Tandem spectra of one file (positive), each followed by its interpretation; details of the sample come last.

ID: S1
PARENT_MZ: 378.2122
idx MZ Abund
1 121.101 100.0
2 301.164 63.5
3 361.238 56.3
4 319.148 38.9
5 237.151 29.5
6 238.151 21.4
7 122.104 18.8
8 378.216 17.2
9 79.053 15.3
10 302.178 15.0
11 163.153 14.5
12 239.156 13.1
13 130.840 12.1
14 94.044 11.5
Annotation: Ion formula probably C17H32NO8+. It comes off at 275 s.

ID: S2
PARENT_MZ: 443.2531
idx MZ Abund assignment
1 137.071 100.0 C7H9N2O+
2 443.252 62.8 C25H35N2O5+ precursor
3 426.228 54.4 C25H32NO5+
4 319.192 34.8 C22H25NO+•
5 408.216 24.1 C25H30NO4+
6 99.055 21.7 C4H7N2O+
7 145.102 17.9
8 288.138 17.6
9 197.131 16.7 C15H17+
10 425.239 15.2 C25H33N2O4+
11 427.223 15.2 C24H31N2O5+
12 125.073 12.2
13 121.101 11.9 C9H13+
14 437.221 11.9
Annotation: Ion formula probably C25H35N2O5+. It comes off at 276 s.

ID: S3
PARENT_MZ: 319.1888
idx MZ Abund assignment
1 165.091 100.0 C10H13O2+
2 319.190 62.0 C19H27O4+ precursor
3 203.105 45.4 C13H15O2+
4 301.180 44.9 C19H25O3+
5 302.186 23.1 C19H26O3+•
6 177.090 20.5 C11H13O2+
7 205.119 14.6
8 189.091 14.1 C12H13O2+
9 149.095 13.5 C10H13O+
10 283.169 12.9 C19H23O2+
11 273.147 10.3 C17H21O3+
12 291.158 9.6 C17H23O4+
13 273.183 8.7 C18H25O2+
14 166.093 8.5
Annotation: Likely formula C19H26O4 ([M+H]+, ion C19H27O4+). It comes off at 277 s.
Possible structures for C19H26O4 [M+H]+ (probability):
- Cc1c(C)c2c(c(C)c1O)C=CC(C)(CCCC(C)C(=O)O)O2 (in silico) 12%
- none of these 88%

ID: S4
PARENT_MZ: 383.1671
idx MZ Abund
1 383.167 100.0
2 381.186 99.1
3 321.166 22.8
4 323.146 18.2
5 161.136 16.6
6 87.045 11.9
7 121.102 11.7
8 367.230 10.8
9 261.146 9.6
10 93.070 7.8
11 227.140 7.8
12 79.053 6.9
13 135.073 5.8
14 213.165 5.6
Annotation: Ion formula probably C17H28NaO8+. This scan alone may not settle the call. It comes off at 278 s.

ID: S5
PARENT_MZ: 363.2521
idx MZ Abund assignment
1 343.226 100.0
2 345.242 80.9 C22H33O3+
3 297.221 66.2 C21H29O+
4 315.231 56.2 C21H31O2+
5 299.236 52.0 C21H31O+
6 361.236 39.7
7 344.230 34.8
8 363.252 28.4 C22H35O4+ precursor
9 281.226 25.8 C21H29+
10 346.245 21.9
11 327.227 21.6
12 171.118 18.4
13 173.131 16.5
14 255.211 16.0 C19H27+
Annotation: Ion formula C22H35O4+; adduct and structure open. It comes off at 278 s.

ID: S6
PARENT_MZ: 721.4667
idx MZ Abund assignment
1 361.236 100.0 C22H33O4+
2 343.227 60.2 C22H31O3+
3 359.182 42.6 C21H27O5+
4 297.221 33.0 C21H29O+
5 363.252 25.9 C22H35O4+
6 269.188 24.6 C19H25O+
7 315.232 20.8 C21H31O2+
8 345.242 19.0 C22H33O3+
9 362.240 15.6
10 344.232 14.5
11 325.218 9.8
12 364.256 9.5
13 360.188 8.5
14 299.239 7.1
Annotation: Ion formula probably C44H65O8+. It comes off at 279 s.

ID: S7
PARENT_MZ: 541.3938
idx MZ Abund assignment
1 117.091 100.0 C6H13O2+
2 175.131 60.5 C9H19O3+
3 233.171 22.9
4 192.101 18.1
5 541.393 18.1 C27H57O10+ precursor
6 234.178 16.4
7 367.272 12.3
8 234.139 12.0 C18H18+•
9 456.244 10.1
10 539.113 10.1
11 219.171 8.9
12 404.170 8.9
13 520.350 8.9
14 481.261 8.7
Annotation: [M+H]+ of C27H56O10, probably PPG (9), CC(O)COC(C)COC(C)COC(C)COC(C)COC(C)COC(C)COC(C)COC(C)CO. Likely class: Organooxygen compounds. It comes off at 282 s.
Possible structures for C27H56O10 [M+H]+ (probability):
- PPG (9), CC(O)COC(C)COC(C)COC(C)COC(C)COC(C)COC(C)COC(C)COC(C)CO 83%
- none of these 17%

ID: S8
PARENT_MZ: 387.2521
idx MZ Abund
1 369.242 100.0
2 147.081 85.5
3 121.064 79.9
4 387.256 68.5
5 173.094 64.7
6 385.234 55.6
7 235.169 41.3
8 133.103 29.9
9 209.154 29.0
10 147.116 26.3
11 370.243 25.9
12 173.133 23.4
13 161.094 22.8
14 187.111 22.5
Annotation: Precursor loses H2O to 369.242. By mass alone: 147.116 C11H15+. It comes off at 282 s.

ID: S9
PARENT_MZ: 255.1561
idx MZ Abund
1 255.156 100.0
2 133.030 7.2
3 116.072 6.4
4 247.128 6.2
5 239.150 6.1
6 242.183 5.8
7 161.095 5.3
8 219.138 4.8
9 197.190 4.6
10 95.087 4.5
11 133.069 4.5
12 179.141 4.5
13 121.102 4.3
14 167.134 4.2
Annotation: Ion formula probably C12H24NaO4+. This scan alone may not settle the call. It comes off at 283 s.

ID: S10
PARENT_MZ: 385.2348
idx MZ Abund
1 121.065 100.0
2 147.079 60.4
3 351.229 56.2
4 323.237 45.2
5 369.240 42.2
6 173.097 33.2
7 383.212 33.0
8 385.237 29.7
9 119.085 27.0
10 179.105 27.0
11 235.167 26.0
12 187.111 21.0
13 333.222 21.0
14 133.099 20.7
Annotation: Ion formula probably C22H34NaO4+. It comes off at 283 s.

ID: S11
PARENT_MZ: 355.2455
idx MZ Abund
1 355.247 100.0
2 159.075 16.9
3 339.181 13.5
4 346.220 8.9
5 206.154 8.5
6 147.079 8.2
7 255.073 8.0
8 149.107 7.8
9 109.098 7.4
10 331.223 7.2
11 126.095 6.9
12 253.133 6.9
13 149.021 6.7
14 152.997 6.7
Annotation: By mass alone: 149.107 C9H13N2+. It comes off at 285 s.

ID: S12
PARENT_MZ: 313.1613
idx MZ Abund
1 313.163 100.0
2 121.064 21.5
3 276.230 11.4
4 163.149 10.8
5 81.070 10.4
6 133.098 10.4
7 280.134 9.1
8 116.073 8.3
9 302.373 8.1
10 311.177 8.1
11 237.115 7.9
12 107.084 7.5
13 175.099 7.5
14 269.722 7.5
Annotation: Precursor loses C6H12O6 to 133.098. By mass alone: 107.084 C8H11+, 81.070 C6H9+. It comes off at 289 s.

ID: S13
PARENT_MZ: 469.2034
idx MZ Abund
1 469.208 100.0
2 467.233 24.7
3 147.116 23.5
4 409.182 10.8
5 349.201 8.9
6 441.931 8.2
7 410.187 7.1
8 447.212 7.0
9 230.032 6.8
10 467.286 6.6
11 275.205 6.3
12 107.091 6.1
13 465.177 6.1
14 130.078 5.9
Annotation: Precursor loses C2H4O2 to 409.182. By mass alone: 147.116 C11H15+. It comes off at 290 s.

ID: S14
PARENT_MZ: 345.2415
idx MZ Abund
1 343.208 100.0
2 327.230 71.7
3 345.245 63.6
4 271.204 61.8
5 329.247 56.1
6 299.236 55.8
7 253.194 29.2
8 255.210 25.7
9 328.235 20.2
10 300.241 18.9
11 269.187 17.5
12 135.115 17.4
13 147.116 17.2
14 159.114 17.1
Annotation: Precursor loses H2O to 327.230, CH2O2 to 299.236. By mass alone: 147.116 C11H15+, 135.115 C10H15+. It comes off at 292 s.

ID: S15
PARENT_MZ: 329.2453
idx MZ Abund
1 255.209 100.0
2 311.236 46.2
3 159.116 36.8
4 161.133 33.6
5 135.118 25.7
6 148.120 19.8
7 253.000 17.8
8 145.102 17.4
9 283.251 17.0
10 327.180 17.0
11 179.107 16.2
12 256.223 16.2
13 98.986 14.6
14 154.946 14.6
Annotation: By mass alone: 159.116 C12H15+. It comes off at 293 s.

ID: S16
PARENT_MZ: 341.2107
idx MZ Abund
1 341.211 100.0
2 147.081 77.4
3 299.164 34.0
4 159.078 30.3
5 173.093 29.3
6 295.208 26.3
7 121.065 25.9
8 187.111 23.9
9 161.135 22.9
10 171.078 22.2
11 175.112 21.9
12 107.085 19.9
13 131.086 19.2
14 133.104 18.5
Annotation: Ion formula C22H29O3+; adduct and structure open. It comes off at 294 s.

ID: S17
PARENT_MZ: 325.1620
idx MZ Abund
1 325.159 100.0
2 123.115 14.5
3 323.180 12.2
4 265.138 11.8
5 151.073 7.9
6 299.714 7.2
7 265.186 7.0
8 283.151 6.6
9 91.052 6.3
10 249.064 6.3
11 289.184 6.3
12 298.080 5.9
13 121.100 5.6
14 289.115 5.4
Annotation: Ion formula probably C15H26NaO6+. It comes off at 295 s.

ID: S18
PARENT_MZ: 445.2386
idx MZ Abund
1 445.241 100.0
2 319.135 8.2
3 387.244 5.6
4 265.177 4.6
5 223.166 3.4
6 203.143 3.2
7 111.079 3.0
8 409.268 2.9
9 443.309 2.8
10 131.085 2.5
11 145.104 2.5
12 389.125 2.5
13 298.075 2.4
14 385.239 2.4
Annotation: Ion formula probably C20H38NaO9+. This scan alone may not settle the call. It comes off at 295 s.

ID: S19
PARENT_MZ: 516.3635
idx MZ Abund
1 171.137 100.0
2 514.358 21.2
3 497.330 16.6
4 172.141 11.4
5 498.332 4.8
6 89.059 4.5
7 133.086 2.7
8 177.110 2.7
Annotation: Candidate ion formulas, none certain: C26H50N3O7+, score 0.14. It comes off at 297 s.

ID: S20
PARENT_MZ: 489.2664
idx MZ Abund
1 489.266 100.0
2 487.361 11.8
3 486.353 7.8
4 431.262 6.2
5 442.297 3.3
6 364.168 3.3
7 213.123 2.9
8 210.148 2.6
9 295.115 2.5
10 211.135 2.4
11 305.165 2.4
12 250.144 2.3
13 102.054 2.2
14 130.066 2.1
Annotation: Ion formula probably C22H42NaO10+. This scan alone may not settle the call. It comes off at 297 s.

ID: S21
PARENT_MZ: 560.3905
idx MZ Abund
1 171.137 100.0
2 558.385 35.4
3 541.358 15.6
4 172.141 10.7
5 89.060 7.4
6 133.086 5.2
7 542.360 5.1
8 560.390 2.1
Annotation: By mass alone: 133.086 C6H13O3+, 89.060 C4H9O2+. It comes off at 298 s.

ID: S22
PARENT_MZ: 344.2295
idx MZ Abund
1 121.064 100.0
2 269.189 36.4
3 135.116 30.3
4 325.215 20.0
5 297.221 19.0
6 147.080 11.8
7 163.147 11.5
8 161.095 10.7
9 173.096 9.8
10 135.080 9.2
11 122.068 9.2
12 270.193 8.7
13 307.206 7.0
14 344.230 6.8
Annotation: By mass alone: 163.147 C12H19+, 135.116 C10H15+, 135.080 C9H11O+. It comes off at 299 s.

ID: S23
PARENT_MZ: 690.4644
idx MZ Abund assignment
1 171.138 100.0 C10H19O2+
2 690.465 71.8 C32H68NO14+ precursor
3 344.230 41.6
4 343.226 35.5 C22H31O3+
5 121.064 25.0 C8H9O+
6 345.234 23.9
7 172.139 14.8
8 326.218 13.7
9 133.085 13.5 C6H13O3+
10 135.116 13.0 C10H15+
11 673.434 12.4 C32H65O14+
12 269.192 11.1
13 89.061 9.6
14 270.191 8.8
Annotation: Tentatively CCCCCCCC(=O)OCCOCCOCCOCCOCCOCCOCCOCCOCCOCCOCCOCCO (C32H64O14, [M+NH4]+). It comes off at 300 s.
Possible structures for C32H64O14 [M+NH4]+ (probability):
- CCCCCCCC(=O)OCCOCCOCCOCCOCCOCCOCCOCCOCCOCCOCCOCCO 52%
- CCCCC(CC)C(=O)OCCOCCOCCOCCOCCOCCOCCOCCOCCOCCOCCOCCO 5%
- none of these 43%

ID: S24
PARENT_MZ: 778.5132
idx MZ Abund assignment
1 171.138 100.0 C10H19O2+
2 778.516 73.7 C36H76NO16+ precursor
3 133.087 11.9
4 172.140 10.3
5 761.492 8.8
6 343.228 4.3
7 215.163 4.1 C12H23O3+
8 89.060 3.4
9 177.108 2.1
10 437.199 2.0
11 775.493 2.0
Annotation: Ion formula probably C36H76NO16+. This ion alone may not settle the call. It comes off at 302 s.

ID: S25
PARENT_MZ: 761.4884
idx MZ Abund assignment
1 171.138 100.0 C10H19O2+
2 761.489 12.7 C36H73O16+ precursor
3 172.139 11.4
4 133.084 7.4
5 177.113 6.9
6 303.211 4.6 C23H27+
7 159.115 3.9
8 89.058 3.8
9 121.067 3.3
10 758.444 3.1
11 373.131 3.1
12 715.376 3.0
13 425.199 2.8
14 215.163 2.7
Annotation: Ion formula probably C36H73O16+. This scan alone may not settle the call. It comes off at 302 s.
Possible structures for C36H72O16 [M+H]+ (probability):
- CCCCC(CC)C(=O)OCCOCCOCCOCCOCCOCCOCCOCCOCCOCCOCCOCCOCCOCCO 10%
- CCCCCCCC(=O)OCCOCCOCCOCCOCCOCCOCCOCCOCCOCCOCCOCCOCCOCCO 5%
- none of these 85%

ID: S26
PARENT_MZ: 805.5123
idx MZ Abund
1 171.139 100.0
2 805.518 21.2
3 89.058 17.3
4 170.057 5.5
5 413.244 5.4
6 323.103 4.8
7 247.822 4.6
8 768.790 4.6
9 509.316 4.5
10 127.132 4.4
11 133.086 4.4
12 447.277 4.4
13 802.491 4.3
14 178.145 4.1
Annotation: Ion formula probably C38H77O17+. This scan alone may not settle the call. It comes off at 302 s.

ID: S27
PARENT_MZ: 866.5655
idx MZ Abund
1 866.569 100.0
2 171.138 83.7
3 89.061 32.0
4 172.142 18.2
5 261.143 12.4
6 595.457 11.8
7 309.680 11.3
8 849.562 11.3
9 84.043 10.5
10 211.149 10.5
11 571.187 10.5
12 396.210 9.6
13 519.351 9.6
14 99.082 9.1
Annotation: Ion formula probably C40H84NO18+. This scan alone may not settle the call. It comes off at 304 s.

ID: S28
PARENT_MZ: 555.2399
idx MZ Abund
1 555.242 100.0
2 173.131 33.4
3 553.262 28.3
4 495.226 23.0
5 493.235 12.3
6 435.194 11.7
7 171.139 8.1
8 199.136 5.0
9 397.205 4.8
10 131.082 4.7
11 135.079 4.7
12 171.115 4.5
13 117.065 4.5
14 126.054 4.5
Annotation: Ion formula probably C25H40NaO12+. This scan alone may not settle the call. It comes off at 304 s.

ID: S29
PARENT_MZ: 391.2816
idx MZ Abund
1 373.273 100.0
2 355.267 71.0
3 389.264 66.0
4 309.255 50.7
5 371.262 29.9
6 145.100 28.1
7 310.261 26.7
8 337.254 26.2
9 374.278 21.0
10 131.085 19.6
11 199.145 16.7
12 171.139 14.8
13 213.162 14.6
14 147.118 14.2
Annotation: Ion formula probably C22H40NaO4+. It comes off at 305 s.

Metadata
Species: Homo sapiens
Mass spectrometer: maXis impact HD
Study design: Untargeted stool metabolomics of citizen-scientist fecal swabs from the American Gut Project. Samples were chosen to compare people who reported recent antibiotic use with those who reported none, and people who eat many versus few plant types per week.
Extract: 90% ethanol-water
Material: stool (fecal swab)
Method: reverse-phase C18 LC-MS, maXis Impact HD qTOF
Data set: American Gut Phase 1 - Metabolomics
